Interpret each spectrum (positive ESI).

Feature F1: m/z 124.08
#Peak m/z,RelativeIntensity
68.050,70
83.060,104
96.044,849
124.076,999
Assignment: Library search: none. No confident formula. Eluted at 7.8 min.

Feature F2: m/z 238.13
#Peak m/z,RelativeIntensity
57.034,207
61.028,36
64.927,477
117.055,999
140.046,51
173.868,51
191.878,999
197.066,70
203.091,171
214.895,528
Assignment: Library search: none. No confident formula. Small ions: 140.046 C5H6N3O2+, 117.055 C5H9O3+, 57.034 C3H5O+. Eluted at 7.8 min.

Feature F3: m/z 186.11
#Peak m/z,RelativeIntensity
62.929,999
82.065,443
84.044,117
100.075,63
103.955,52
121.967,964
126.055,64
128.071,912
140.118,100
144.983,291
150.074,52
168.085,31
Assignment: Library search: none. No confident formula. Small ions: 140.118 C7H14N3+, 128.071 C6H10NO2+, 126.055 C6H8NO2+. Eluted at 7.9 min.

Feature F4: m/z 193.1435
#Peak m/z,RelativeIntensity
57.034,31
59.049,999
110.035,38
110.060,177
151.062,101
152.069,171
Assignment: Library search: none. No confident formula. Small ions: 59.049 C3H7O+. Eluted at 8.0 min.

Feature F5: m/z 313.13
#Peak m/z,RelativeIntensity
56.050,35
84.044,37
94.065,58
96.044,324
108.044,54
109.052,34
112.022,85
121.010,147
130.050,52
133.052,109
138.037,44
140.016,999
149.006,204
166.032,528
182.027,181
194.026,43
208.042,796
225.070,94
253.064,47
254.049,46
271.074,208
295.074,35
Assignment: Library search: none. No confident formula. Small ions: 130.050 C5H8NO3+, 108.044 C6H6NO+, 96.044 C5H6NO+, 94.065 C6H8N+. Eluted at 7.9 min.

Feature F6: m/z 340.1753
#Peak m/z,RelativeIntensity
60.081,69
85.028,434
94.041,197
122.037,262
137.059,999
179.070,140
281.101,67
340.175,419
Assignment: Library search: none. No confident formula. Small ions: 85.028 C4H5O2+, 60.081 C3H10N+. Possible markers: 85.028 (the acylcarnitine marker). Eluted at 7.7 min.

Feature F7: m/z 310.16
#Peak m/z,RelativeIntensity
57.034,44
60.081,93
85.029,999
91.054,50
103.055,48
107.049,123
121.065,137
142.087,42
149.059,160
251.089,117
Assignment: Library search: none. No confident formula. Small ions: 121.065 C8H9O+, 107.049 C7H7O+, 85.029 C4H5O2+, 60.081 C3H10N+. Possible markers: 85.029 (the acylcarnitine marker). Eluted at 7.9 min.

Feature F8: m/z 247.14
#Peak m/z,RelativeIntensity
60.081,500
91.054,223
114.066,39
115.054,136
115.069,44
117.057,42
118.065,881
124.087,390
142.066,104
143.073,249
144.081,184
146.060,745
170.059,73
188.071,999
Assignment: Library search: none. No confident formula. Small ions: 124.087 C6H10N3+, 91.054 C7H7+, 60.081 C3H10N+. Possible markers: 91.054 (benzyl or tropylium). Eluted at 8.0 min.

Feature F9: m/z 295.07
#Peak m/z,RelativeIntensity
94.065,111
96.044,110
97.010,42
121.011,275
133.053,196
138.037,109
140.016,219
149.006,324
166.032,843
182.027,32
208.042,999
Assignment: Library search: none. No confident formula. Small ions: 96.044 C5H6NO+, 94.065 C6H8N+. Eluted at 7.8 min.

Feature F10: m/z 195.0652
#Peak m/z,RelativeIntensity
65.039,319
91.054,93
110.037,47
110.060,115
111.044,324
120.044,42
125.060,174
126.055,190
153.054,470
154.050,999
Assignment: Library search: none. No confident formula. Small ions: 154.050 C7H8NO3+, 126.055 C6H8NO2+, 125.060 C7H9O2+, 111.044 C6H7O2+, 91.054 C7H7+, 65.039 C5H5+. Eluted at 8.0 min.

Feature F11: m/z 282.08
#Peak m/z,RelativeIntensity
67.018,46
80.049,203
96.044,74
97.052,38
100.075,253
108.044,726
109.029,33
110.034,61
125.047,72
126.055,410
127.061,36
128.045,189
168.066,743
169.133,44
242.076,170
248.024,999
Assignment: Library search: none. No confident formula. Small ions: 168.066 C8H10NO3+, 126.055 C6H8NO2+, 110.034 C4H4N3O+, 108.044 C6H6NO+, 100.075 C5H10NO+, 96.044 C5H6NO+, 80.049 C5H6N+. Eluted at 8.0 min.

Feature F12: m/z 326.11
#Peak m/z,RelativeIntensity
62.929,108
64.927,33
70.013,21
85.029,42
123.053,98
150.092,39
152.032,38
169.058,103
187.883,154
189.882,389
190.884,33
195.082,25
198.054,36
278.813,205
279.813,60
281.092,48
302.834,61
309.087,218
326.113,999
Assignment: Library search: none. No confident formula. Small ions: 150.092 C9H12NO+, 85.029 C4H5O2+. Eluted at 7.7 min.

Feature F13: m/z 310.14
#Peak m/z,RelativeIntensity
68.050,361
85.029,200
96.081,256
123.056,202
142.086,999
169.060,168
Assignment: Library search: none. No confident formula. Small ions: 142.086 C7H12NO2+, 96.081 C6H10N+, 85.029 C4H5O2+, 68.050 C4H6N+. Eluted at 7.8 min.

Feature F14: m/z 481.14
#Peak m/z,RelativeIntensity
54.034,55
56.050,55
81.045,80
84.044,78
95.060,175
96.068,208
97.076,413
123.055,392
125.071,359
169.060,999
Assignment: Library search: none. No confident formula. Small ions: 125.071 C6H9N2O+, 97.076 C5H9N2+, 95.060 C5H7N2+, 84.044 C4H6NO+, 81.045 C4H5N2+, 56.050 C3H6N+, 54.034 C3H4N+. Eluted at 7.8 min.

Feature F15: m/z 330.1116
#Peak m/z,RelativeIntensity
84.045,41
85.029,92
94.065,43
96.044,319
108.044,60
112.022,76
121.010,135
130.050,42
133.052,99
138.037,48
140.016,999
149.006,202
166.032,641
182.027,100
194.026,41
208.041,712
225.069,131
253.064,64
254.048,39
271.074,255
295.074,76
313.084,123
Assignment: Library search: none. No confident formula. Small ions: 108.044 C6H6NO+, 96.044 C5H6NO+, 85.029 C4H5O2+. Eluted at 7.9 min.

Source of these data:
Sample origin: Homo sapiens
Instrument: Q Exactive
Material: urine
Clinical group: resistant hypertension patients
Extract: chloroform/methanol/water (1:3:1)
Method: pHILIC, Q Exactive, positive mode MS/MS
Smoking: NonSmoker
Project: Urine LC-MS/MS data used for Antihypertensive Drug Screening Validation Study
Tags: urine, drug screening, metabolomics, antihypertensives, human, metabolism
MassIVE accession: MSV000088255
